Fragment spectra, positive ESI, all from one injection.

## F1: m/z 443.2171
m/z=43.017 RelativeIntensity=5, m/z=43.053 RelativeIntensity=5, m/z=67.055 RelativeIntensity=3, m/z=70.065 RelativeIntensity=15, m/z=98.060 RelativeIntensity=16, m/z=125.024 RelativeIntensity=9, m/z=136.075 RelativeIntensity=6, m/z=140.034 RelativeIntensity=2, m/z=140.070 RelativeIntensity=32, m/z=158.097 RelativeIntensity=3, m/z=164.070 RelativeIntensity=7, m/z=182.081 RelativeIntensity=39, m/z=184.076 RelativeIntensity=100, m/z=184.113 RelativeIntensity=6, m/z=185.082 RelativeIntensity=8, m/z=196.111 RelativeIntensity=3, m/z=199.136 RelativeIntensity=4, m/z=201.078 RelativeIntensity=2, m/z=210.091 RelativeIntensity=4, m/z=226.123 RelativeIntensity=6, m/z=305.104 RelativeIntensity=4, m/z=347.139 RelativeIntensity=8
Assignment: Small ions: 125.024 C6H5O3+, 70.065 C4H8N+. Often a marker: 70.065 (proline immonium); isomers are possible. Eluted at 647 s.

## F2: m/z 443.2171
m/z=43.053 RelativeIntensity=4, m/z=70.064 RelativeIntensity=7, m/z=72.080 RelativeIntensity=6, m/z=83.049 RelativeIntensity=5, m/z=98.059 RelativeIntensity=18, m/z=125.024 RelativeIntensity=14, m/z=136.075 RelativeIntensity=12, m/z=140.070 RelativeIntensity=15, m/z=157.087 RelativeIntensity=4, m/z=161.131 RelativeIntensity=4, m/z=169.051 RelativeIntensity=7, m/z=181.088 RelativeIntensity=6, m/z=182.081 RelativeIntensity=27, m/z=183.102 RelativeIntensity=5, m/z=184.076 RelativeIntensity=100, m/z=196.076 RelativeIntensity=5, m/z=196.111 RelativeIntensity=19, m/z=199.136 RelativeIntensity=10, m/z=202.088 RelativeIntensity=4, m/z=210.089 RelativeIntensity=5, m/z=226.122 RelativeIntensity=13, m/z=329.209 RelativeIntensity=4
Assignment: Formula candidates: C24H31N2O6+ (score 0.50, explains 94%). Top candidate: [M+H]+ of C24H30N2O6. If C24H31N2O6+: fragments: 226.122 C15H16NO+, 210.089 C14H12NO+, 196.111 C14H14N+, 196.076 C13H10NO+, 184.076 C12H10NO+, 183.102 C10H15O3+, 182.081 C9H12NO3+, 140.070 C7H10NO2+, 136.075 C8H10NO+, 125.024 C6H5O3+, 98.059 C5H8NO+, 83.049 C5H7O+, 72.080 C4H10N+, 70.064 C4H8N+. Eluted at 653 s.

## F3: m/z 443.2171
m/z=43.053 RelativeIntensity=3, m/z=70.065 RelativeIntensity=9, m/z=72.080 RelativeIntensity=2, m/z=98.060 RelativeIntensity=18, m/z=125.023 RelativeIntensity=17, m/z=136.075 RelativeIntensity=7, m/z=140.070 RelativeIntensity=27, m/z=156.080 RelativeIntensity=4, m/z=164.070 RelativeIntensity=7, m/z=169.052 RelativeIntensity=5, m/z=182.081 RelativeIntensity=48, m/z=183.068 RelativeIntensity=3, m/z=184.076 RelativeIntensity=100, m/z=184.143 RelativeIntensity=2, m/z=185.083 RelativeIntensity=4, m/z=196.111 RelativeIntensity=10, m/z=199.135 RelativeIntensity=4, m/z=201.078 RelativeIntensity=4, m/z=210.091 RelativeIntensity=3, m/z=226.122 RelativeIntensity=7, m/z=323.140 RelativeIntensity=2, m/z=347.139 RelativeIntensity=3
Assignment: Small ions: 70.065 C4H8N+. Formula candidates: C24H31N2O6+ (score 0.43, explains 98%). Eluted at 642 s.

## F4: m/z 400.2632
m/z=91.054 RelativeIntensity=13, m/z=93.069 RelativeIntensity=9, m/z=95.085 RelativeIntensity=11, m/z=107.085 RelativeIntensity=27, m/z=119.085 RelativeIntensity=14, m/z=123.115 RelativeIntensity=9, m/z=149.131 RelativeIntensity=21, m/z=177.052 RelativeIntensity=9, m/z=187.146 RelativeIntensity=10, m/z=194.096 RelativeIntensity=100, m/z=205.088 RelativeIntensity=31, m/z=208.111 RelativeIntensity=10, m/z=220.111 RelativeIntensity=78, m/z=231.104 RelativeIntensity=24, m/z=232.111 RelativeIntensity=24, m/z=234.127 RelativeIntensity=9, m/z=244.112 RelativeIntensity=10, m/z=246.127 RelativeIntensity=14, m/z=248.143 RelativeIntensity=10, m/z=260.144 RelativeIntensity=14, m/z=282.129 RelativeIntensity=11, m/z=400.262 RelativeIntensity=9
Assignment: Ion C28H34NO+, likely [M+H]+ of C28H33NO; structure open. Estimated probability 0.74. Eluted at 636 s.
Peak formulas, by exact mass: 400.262 precursor | 260.144 C19H18N+ | 248.143 C18H18N+ | 246.127 C18H16N+ | 244.112 C18H14N+ | 234.127 C17H16N+ | 232.111 C17H14N+ | 231.104 C17H13N+• | 220.111 C16H14N+ | 208.111 C15H14N+ | 205.088 C15H11N+• | 194.096 C14H12N+ | 187.146 C14H19+ | 123.115 C9H15+ | 119.085 C9H11+ | 107.085 C8H11+ | 95.085 C7H11+ | 93.069 C7H9+ | 91.054 C7H7+

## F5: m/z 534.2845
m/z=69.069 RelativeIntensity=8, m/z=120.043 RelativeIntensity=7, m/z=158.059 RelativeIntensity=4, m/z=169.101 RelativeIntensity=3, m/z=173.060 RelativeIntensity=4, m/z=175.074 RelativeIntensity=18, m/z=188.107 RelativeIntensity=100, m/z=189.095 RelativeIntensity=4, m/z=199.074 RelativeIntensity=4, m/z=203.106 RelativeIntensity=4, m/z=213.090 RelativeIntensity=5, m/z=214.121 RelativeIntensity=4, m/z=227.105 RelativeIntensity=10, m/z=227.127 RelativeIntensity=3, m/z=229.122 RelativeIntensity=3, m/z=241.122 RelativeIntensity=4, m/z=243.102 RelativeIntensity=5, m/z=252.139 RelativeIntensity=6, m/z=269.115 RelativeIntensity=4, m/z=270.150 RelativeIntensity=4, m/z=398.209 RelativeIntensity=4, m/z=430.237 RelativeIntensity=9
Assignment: Formula candidates: C32H40NO6+ (score 0.50, explains 93%); C27H45NNaO6S+ (score 0.10, explains 100%). If C32H40NO6+: fragment formulas: 430.237 C28H32NO3+, 252.139 C17H18NO+, 243.102 C15H15O3+, 227.105 C15H15O2+, 214.121 C14H16NO+, 213.090 C14H13O2+, 199.074 C13H11O2+, 188.107 C12H14NO+, 175.074 C11H11O2+, 173.060 C11H9O2+, 158.059 C10H8NO+, 120.043 C7H6NO+, 69.069 C5H9+. Eluted at 644 s.

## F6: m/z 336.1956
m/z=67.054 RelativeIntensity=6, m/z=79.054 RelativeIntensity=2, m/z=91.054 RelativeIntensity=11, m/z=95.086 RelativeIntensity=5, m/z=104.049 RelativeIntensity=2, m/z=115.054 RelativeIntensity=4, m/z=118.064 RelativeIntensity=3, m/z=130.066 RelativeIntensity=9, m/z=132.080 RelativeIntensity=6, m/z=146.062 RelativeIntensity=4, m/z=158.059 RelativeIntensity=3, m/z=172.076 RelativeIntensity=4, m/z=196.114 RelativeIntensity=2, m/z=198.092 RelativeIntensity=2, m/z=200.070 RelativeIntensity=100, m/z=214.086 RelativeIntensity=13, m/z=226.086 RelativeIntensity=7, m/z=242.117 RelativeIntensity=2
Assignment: [M+H]+ of C22H25NO2; a weak lead is CC=CC1Oc2c(-c3ccccc3)c[nH]c(=O)c2C2C(C)CCCC12 or something close to it. Estimated probability 0.51. Eluted at 642 s.
Chance of each structure for C22H25NO2 [M+H]+: CC=CC1Oc2c(-c3ccccc3)c[nH]c(=O)c2C2C(C)CCCC12 0.24 | CC1CCCC2C=CC(C)C3(C(=O)NC=C(c4ccccc4)C3=O)C12 0.13 | CC=CC1Oc2c(-c3ccccc3)c[nH]c(=O)c2C2CC(C)CCC12 0.03 | C=C1CC(C)CC2(C)C(C)Oc3c(-c4ccccc4)c[nH]c(=O)c3C12 (in silico) 0.03 | other 0.57
Peak formulas, by exact mass: 226.086 C14H12NO2+ | 214.086 C13H12NO2+ | 200.070 C12H10NO2+ | 172.076 C11H10NO+ | 132.080 C9H10N+ | 130.066 C9H8N+ | 95.086 C7H11+ | 91.054 C7H7+ | 67.054 C5H7+

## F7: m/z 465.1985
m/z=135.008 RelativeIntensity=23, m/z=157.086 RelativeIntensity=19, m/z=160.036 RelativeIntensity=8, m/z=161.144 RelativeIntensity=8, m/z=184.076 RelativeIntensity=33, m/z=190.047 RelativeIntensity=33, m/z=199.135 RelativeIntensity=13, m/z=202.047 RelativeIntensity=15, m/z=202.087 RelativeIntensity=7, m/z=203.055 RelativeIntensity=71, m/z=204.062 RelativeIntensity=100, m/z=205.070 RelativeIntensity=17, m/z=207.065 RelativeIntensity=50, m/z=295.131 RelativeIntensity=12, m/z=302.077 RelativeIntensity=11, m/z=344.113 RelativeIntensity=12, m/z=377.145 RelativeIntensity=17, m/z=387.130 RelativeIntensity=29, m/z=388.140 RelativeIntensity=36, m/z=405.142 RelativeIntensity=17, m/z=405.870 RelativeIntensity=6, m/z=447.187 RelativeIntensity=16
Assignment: Precursor loses H2O to 447.187. Formula candidates: C24H30N2NaO6+ (score 0.22, explains 97%); C21H29N4O8+ (score 0.13, explains 97%). Eluted at 637 s.

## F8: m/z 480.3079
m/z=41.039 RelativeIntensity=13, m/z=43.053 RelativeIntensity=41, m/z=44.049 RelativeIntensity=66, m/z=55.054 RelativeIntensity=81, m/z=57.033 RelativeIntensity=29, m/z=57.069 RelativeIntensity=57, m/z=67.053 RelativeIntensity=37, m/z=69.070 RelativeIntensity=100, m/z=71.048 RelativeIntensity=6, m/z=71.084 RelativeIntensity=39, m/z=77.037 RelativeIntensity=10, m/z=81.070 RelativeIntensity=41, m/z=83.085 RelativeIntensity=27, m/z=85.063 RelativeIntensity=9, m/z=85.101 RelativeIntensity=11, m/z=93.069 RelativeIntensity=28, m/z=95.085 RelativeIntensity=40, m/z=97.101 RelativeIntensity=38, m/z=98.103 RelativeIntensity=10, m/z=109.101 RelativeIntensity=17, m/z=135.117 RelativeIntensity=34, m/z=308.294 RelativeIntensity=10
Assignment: Likely the lipid LPE 18:1 (C23H46NO7P, [M+H]+). Estimated probability 0.84. Eluted at 647 s.
Peak formulas, by exact mass: 308.294 C20H38NO+ | 135.117 C10H15+ | 109.101 C8H13+ | 97.101 C7H13+ | 95.085 C7H11+ | 93.069 C7H9+ | 85.101 C6H13+ | 83.085 C6H11+ | 81.070 C6H9+ | 77.037 C6H5+ | 71.084 C5H11+ | 71.048 C4H7O+ | 69.070 C5H9+ | 67.053 C5H7+ | 57.069 C4H9+ | 57.033 C3H5O+ | 55.054 C4H7+ | 44.049 C2H6N+ | 43.053 C3H7+ | 41.039 C3H5+

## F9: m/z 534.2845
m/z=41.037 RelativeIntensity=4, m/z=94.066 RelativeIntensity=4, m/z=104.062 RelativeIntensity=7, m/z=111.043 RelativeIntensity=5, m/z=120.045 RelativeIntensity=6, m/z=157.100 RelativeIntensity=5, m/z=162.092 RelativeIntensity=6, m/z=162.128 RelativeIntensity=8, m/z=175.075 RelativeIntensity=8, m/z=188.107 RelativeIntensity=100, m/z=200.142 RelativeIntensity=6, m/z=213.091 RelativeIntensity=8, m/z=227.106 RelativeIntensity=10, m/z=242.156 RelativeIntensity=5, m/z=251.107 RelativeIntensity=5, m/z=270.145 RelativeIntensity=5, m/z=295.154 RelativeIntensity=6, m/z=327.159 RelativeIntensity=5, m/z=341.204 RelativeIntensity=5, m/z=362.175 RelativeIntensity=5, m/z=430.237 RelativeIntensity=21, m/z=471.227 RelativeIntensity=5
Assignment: Small ions: 162.128 C11H16N+, 157.100 C12H13+. Eluted at 639 s.

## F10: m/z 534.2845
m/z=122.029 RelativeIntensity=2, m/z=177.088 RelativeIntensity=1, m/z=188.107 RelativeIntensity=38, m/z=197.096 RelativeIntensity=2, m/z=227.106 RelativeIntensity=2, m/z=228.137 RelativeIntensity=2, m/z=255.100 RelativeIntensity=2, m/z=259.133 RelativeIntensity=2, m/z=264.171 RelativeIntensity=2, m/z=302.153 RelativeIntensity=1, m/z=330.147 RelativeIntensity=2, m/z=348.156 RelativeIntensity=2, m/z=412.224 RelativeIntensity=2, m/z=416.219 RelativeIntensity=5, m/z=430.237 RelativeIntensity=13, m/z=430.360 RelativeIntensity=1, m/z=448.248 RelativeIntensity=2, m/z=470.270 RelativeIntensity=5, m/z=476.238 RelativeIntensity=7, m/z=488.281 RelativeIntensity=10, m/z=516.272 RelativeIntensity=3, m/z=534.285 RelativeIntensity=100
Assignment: Best ion formula, uncertain: C32H40NO6+. Estimated probability 0.57. Eluted at 638 s.
Chance of each structure for C32H39NO6 [M+H]+: SMTP-4, CC(C)=CCCC(C)=CCCC1(C)Oc2c(c(O)cc3c2CN(C(Cc2ccccc2)C(=O)O)C3=O)CC1O 0.15 | CC1CCC2C(C)(C)C(O)CCC2(C)C12Cc1c(O)cc3c(c1O2)CN(C(Cc1ccccc1)C(=O)O)C3=O 0.08 | other 0.77
Peak formulas, by exact mass: 534.285 precursor | 516.272 C32H38NO5+ (H2O lost) | 488.281 C31H38NO4+ (CH2O2 lost) | 470.270 C31H36NO3+ (CH2O2 + H2O lost) | 448.248 C28H34NO4+ (C4H6O2 lost) | 430.237 C28H32NO3+ | 416.219 C27H30NO3+ | 412.224 C28H30NO2+ | 348.156 C22H22NO3+ | 330.147 C22H20NO2+ | 259.133 C16H19O3+ | 255.100 C16H15O3+ | 228.137 C15H18NO+ | 227.106 C15H15O2+ | 197.096 C14H13O+ | 188.107 C12H14NO+

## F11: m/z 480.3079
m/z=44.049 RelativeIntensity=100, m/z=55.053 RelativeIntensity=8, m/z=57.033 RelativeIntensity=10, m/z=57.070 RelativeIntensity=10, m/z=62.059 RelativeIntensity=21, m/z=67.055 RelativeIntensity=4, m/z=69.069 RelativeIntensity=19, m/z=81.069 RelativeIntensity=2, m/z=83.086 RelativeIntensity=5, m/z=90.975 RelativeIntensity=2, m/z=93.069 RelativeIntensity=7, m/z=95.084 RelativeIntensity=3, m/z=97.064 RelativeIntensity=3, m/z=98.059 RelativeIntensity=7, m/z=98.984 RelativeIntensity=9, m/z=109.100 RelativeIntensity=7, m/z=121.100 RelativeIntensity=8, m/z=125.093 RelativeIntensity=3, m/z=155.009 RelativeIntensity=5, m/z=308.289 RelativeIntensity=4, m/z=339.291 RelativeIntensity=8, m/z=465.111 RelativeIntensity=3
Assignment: Tentatively the lipid LPE 18:1 (C23H46NO7P, [M+H]+). Estimated probability 0.60. Eluted at 655 s.
Peak formulas, by exact mass: 339.291 C21H39O3+ | 155.009 C3H8O5P+ | 121.100 C9H13+ | 109.100 C8H13+ | 98.984 H4O4P+ | 98.059 C5H8NO+ | 93.069 C7H9+ | 83.086 C6H11+ | 69.069 C5H9+ | 67.055 C5H7+ | 62.059 C2H8NO+ | 57.070 C4H9+ | 57.033 C3H5O+ | 55.053 C4H7+ | 44.049 C2H6N+

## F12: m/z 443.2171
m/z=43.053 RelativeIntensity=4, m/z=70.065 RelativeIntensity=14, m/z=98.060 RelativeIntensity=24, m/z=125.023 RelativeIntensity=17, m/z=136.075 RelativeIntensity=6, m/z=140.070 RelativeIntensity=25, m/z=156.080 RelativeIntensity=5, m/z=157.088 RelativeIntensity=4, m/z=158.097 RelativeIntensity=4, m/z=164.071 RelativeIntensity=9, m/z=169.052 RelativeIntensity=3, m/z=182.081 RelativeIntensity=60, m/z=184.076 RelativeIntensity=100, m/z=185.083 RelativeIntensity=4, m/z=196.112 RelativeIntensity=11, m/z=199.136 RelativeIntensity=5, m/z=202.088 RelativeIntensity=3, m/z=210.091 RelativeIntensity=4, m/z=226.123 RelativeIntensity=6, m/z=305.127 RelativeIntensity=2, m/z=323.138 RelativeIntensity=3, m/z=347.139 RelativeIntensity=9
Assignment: Small ions: 70.065 C4H8N+. Formula candidates: C24H31N2O6+ (score 0.45, explains 97%). Eluted at 641 s.

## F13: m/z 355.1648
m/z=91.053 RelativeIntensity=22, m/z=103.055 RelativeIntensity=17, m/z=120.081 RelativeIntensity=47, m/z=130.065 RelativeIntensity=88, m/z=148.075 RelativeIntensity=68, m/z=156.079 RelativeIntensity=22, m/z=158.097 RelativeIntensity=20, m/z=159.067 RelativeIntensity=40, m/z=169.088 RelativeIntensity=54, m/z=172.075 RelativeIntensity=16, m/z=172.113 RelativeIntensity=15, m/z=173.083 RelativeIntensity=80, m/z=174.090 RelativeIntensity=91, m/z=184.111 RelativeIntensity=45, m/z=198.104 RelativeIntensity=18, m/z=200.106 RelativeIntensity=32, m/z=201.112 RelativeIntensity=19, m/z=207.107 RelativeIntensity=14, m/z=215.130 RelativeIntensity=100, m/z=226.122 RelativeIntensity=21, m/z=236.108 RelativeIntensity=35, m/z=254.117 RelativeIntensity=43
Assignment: [M+H]+ of C20H22N2O4; best candidate, uncertain: Asperorydine H, CNc1cccc2c1C(=O)C1C3C(O)=C(C(C)=O)C(=O)N3C(C)(C)C1C2. Estimated probability 0.53. Eluted at 636 s.
Chance of each structure for C20H22N2O4 [M+H]+: Asperorydine H, CNc1cccc2c1C(=O)C1C3C(O)=C(C(C)=O)C(=O)N3C(C)(C)C1C2 0.53 | other 0.47
Peak formulas, by exact mass: 254.117 C16H16NO2+ | 236.108 C16H14NO+ | 226.122 C15H16NO+ | 215.130 C14H17NO+• | 201.112 C10H17O4+ | 200.106 C13H14NO+ | 198.104 C14H14O+• | 184.111 C13H14N+ | 174.090 C11H12NO+ | 173.083 C11H11NO+• | 172.113 C12H14N+ | 172.075 C11H10NO+ | 169.088 C12H11N+• | 159.067 C10H9NO+• | 158.097 C11H12N+ | 156.079 C11H10N+ | 148.075 C9H10NO+ | 130.065 C9H8N+ | 120.081 C8H10N+ | 103.055 C8H7+ | 91.053 C7H7+

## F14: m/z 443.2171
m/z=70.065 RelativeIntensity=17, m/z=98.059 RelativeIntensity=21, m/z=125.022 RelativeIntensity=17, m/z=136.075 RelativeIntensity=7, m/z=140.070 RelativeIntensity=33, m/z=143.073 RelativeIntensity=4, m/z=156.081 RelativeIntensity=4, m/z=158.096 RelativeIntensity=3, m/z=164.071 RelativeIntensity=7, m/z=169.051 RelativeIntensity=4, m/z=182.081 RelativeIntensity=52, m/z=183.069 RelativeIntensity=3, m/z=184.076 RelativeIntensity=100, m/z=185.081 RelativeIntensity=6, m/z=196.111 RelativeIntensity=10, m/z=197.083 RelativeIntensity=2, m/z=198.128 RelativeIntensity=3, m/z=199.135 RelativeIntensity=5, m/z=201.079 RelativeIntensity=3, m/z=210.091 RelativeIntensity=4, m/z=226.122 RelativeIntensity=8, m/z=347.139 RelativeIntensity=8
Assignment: Small ions: 70.065 C4H8N+. Often a marker: 70.065 (proline immonium); isomers are possible. Formula candidates: C24H31N2O6+ (score 0.47, explains 97%). Eluted at 643 s.

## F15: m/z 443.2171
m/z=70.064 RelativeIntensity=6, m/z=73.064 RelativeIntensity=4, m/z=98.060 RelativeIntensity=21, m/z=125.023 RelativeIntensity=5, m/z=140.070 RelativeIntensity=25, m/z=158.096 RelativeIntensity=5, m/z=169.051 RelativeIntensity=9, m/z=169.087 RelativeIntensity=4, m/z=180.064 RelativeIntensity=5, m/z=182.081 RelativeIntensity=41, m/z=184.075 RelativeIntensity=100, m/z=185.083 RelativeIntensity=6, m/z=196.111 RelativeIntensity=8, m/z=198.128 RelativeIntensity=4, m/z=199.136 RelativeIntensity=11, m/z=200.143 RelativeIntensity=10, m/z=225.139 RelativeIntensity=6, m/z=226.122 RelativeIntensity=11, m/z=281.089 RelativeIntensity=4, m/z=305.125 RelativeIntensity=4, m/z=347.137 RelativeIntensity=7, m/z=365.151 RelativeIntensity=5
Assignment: Small ions: 98.060 C5H8NO+, 70.064 C4H8N+. Formula candidates: C24H31N2O6+ (score 0.45, explains 100%). Eluted at 654 s.

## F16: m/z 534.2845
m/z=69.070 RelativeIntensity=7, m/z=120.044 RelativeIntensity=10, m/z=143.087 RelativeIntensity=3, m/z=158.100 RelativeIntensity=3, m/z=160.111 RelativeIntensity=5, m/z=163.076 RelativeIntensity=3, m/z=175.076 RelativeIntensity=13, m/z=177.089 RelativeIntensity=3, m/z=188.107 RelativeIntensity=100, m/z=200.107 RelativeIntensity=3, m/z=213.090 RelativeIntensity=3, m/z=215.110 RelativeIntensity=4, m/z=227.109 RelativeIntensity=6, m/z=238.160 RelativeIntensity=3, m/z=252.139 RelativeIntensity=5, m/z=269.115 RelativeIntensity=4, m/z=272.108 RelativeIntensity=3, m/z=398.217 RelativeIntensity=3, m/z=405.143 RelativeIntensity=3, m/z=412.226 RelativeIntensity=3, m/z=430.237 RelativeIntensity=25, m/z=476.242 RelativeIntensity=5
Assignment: Small ions: 160.111 C11H14N+, 69.070 C5H9+. Eluted at 638 s.

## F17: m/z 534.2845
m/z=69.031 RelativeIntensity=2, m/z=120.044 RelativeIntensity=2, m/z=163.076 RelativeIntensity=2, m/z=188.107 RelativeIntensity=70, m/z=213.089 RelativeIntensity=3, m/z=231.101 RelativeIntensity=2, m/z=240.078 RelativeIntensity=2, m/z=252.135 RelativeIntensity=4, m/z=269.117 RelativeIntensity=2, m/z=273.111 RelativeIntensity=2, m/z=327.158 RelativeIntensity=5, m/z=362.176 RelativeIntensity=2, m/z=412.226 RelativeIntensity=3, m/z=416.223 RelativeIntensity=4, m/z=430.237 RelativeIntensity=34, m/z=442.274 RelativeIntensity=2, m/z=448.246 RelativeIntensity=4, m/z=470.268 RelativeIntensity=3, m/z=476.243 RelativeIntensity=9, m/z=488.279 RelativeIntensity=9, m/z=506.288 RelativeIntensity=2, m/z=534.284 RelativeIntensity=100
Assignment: Precursor loses CH2O2 to 488.279. Formula candidates: C32H40NO6+ (score 0.72, explains 97%); C27H45NNaO6S+ (score 0.21, explains 100%). Top candidate: [M+H]+ of C32H39NO6. If C32H40NO6+: peaks explained: 488.279 C31H38NO4+, 476.243 C29H34NO5+, 470.268 C31H36NO3+, 448.246 C28H34NO4+, 430.237 C28H32NO3+, 416.223 C27H30NO3+, 327.158 C20H23O4+, 213.089 C14H13O2+, 188.107 C12H14NO+. Eluted at 643 s.

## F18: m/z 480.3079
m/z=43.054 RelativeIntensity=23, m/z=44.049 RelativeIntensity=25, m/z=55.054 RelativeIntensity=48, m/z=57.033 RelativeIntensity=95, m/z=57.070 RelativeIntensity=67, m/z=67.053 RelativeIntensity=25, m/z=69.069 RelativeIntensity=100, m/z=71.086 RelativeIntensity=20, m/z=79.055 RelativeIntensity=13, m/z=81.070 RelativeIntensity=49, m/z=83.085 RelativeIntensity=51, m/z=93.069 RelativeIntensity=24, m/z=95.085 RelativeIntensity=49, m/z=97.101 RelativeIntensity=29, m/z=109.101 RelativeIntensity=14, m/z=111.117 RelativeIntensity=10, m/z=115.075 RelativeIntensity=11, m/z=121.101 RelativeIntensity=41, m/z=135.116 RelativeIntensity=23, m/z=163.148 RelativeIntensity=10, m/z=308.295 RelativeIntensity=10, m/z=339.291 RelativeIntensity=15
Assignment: Likely the lipid LPE 18:1 (C23H46NO7P, [M+H]+). Estimated probability 0.85. Eluted at 646 s.
Peak formulas, by exact mass: 308.295 C20H38NO+ | 163.148 C12H19+ | 135.116 C10H15+ | 121.101 C9H13+ | 115.075 C6H11O2+ | 111.117 C8H15+ | 109.101 C8H13+ | 97.101 C7H13+ | 95.085 C7H11+ | 93.069 C7H9+ | 83.085 C6H11+ | 81.070 C6H9+ | 79.055 C6H7+ | 71.086 C5H11+ | 69.069 C5H9+ | 67.053 C5H7+ | 57.070 C4H9+ | 57.033 C3H5O+ | 55.054 C4H7+ | 44.049 C2H6N+ | 43.054 C3H7+

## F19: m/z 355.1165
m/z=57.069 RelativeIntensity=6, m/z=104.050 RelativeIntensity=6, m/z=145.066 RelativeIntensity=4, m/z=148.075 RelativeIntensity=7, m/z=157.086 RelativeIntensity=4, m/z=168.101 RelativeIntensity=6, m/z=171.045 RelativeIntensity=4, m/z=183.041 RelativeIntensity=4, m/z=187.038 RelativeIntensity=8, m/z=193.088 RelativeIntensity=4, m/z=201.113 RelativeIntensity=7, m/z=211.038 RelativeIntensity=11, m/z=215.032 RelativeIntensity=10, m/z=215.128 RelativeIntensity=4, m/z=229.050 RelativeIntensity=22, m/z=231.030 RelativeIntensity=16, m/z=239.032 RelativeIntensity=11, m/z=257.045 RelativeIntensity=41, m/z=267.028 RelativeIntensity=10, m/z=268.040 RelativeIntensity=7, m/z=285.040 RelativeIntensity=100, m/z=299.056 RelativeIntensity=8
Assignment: Ion C20H19O6+, likely [M+H]+ of C20H18O6; structure open. Estimated probability 0.83. Eluted at 653 s.
Peak formulas, by exact mass: 299.056 C16H11O6+ (C4H8 lost) | 285.040 C15H9O6+ (C5H10 lost) | 257.045 C14H9O5+ (C6H10O lost) | 231.030 C12H7O5+ | 229.050 C13H9O4+ | 215.032 C12H7O4+ | 211.038 C13H7O3+ | 187.038 C11H7O3+ | 57.069 C4H9+

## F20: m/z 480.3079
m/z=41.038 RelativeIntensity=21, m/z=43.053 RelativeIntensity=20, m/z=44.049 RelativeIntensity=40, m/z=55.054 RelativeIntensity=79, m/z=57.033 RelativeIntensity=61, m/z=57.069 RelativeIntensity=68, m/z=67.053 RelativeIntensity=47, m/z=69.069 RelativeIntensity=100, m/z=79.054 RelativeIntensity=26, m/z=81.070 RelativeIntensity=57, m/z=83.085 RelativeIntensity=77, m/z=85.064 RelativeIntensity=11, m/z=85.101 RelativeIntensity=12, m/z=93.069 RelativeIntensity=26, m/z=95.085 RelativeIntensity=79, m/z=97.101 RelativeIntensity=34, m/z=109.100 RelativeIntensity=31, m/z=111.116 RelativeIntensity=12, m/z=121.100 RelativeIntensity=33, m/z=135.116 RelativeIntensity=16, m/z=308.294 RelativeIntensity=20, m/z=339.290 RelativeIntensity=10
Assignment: Likely the lipid LPE 18:1 (C23H46NO7P, [M+H]+). Estimated probability 0.86. Eluted at 644 s.
Peak formulas, by exact mass: 339.290 C21H39O3+ | 308.294 C20H38NO+ | 135.116 C10H15+ | 121.100 C9H13+ | 111.116 C8H15+ | 109.100 C8H13+ | 97.101 C7H13+ | 95.085 C7H11+ | 93.069 C7H9+ | 85.101 C6H13+ | 85.064 C5H9O+ | 83.085 C6H11+ | 81.070 C6H9+ | 79.054 C6H7+ | 69.069 C5H9+ | 67.053 C5H7+ | 57.069 C4H9+ | 57.033 C3H5O+ | 55.054 C4H7+ | 44.049 C2H6N+ | 43.053 C3H7+ | 41.038 C3H5+

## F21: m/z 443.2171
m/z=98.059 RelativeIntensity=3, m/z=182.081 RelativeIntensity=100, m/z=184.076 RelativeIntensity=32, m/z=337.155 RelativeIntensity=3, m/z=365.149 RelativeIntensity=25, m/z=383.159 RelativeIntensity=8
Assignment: Formula candidates: C24H31N2O6+ (score 0.47, explains 89%). Eluted at 650 s.

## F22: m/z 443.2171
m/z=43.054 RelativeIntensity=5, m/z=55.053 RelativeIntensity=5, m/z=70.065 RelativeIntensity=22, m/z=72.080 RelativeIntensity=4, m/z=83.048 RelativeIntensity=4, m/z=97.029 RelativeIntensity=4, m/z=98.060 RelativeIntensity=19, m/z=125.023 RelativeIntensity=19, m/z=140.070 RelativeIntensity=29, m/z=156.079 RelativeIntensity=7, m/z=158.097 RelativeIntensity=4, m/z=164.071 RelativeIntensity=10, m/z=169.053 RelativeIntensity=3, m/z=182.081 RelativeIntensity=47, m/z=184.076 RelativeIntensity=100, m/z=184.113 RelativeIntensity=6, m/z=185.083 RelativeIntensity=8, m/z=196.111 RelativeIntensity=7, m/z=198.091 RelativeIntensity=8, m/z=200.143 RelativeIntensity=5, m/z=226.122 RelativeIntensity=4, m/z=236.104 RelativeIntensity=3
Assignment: Small ions: 125.023 C6H5O3+, 70.065 C4H8N+, 43.054 C3H7+. Often a marker: 70.065 (proline immonium); isomers are possible. Formula candidates: C24H31N2O6+ (score 0.36, explains 100%). Eluted at 649 s.

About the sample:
Source: Aspergillus section Flavi
MS platform: Agilent Quadrupole Time-of-Flight LC/MS
Preparation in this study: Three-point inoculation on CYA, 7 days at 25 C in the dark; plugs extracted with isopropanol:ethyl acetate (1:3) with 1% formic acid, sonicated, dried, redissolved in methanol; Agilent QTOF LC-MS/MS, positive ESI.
Medium: Czapek yeast agar (CYA)
Time: 7 days
Extract: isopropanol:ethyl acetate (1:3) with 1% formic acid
Material: agar culture plugs
Project: Chemodiversity in Aspergillus section Flavi
